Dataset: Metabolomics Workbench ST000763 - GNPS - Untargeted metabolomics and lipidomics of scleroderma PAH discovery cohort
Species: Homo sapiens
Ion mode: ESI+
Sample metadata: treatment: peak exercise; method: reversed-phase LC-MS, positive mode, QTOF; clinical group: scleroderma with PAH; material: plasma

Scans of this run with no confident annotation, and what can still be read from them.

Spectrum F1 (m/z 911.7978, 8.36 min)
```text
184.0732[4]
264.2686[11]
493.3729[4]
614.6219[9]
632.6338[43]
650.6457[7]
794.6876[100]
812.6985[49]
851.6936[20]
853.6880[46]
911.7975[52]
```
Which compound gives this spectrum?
Likely the lipid HexCer 48:2;O2 (C54H103NO8, [M+NH4]+).
Peaks:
  264.2686 C18H34N+
  493.3729 C26H53O8+
  614.6219 C42H80NO+
  632.6338 C42H82NO2+
  650.6457 C42H84NO3+
  794.6876 C48H92NO7+
  812.6985 C48H94NO8+ loss of C6H13N
  911.7975 precursor

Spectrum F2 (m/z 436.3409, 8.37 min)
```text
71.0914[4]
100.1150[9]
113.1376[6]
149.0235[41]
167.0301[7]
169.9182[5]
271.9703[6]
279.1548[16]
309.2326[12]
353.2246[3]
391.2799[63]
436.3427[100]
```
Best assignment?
Composition C26H46NO4+; not identified further. This scan alone may not settle the call.

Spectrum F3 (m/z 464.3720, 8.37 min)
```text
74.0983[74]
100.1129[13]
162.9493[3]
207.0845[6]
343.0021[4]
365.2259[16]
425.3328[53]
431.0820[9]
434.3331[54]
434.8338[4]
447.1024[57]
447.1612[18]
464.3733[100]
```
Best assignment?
Best ion formula, uncertain: C28H50NO4+. This scan alone may not settle the call.

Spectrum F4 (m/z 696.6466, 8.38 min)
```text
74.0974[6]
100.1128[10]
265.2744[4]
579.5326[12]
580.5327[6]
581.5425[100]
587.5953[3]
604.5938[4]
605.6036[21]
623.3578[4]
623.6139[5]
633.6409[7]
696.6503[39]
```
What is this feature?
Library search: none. No formula scored well. By mass alone: 100.1128 C6H14N+, 74.0974 C4H12N+.

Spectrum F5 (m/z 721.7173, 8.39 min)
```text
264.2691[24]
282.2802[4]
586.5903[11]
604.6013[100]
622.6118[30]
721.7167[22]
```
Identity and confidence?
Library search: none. Tentative formulas, best first: C46H93N2O3+ (88% of fragment height).

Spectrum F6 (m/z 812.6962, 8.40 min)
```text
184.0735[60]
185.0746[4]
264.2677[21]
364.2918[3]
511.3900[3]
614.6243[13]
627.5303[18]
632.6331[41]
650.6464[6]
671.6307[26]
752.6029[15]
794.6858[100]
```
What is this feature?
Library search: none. No formula scored well. Precursor loses H2O to 794.6858, C6H12O6 to 632.6331.

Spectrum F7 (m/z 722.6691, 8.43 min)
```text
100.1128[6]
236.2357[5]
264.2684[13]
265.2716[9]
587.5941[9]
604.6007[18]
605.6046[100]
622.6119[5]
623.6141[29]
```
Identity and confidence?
Best ion formula, uncertain: C45H88NO5+.
Peaks:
  100.1128 C6H14N+
  264.2684 C18H34N+
  604.6007 C40H78NO2+
  605.6046 C44H77+
  622.6119 C40H80NO3+
  623.6141 C44H79O+ loss of CH9NO4

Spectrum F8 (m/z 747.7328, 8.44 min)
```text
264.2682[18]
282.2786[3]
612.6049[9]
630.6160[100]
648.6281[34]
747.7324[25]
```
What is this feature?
A weak lead: Cer 48:3;O2, C48H91NO3, [M+NH4]+.
Peaks:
  264.2682 C18H34N+
  630.6160 C42H80NO2+
  648.6281 C42H82NO3+ loss of C6H13N
  747.7324 precursor

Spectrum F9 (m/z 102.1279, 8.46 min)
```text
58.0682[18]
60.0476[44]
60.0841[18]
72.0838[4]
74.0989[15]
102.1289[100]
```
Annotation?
Best ion formula, uncertain: C6H16N+.

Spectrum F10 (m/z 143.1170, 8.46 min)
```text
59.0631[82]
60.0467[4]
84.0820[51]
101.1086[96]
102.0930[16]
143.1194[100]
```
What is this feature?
Best ion formula, uncertain: C7H15N2O+. This spectrum alone may not be enough to confirm it.

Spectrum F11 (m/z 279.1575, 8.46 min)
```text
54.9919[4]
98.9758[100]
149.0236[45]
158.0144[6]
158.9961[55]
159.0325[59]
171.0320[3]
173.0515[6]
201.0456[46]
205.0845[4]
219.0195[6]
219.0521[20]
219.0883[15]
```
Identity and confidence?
Likely calcium adduct ion: CaC10H27N2O4+.

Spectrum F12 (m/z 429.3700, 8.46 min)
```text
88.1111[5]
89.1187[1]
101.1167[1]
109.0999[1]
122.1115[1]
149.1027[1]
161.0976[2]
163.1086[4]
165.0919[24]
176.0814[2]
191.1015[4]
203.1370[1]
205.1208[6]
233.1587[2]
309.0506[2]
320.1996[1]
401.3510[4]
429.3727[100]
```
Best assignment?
Composition C29H49O2+; not identified further. This scan alone may not settle the call.
Peaks:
  165.0919 C10H13O2+
  429.3727 precursor

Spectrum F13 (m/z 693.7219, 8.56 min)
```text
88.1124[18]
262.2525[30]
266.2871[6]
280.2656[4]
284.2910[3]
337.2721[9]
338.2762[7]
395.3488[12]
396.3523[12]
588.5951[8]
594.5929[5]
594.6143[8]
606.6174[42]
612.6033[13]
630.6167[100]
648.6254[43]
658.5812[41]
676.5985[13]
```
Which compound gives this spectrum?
Likely inorganic or metal-containing ion. This scan alone may not settle the call.

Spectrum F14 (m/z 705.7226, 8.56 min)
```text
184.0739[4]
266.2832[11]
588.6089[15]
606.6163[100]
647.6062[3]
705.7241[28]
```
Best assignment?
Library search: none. Tentative formulas, best first: C46H93N2O2+ (63% of fragment height).

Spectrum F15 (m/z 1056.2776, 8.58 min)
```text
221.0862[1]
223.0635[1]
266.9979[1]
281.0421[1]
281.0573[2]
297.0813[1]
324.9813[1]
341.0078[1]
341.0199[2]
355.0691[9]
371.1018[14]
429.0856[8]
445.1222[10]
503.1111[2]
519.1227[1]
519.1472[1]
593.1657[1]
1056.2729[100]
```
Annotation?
Likely siloxane background ion.

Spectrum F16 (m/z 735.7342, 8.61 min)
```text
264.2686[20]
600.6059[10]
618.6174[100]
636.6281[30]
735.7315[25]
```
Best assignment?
A weak lead: Cer 47:2;O2, C47H91NO3, [M+NH4]+.
Peaks:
  264.2686 C18H34N+
  618.6174 C41H80NO2+
  636.6281 C41H82NO3+ loss of C6H13N
  735.7315 precursor
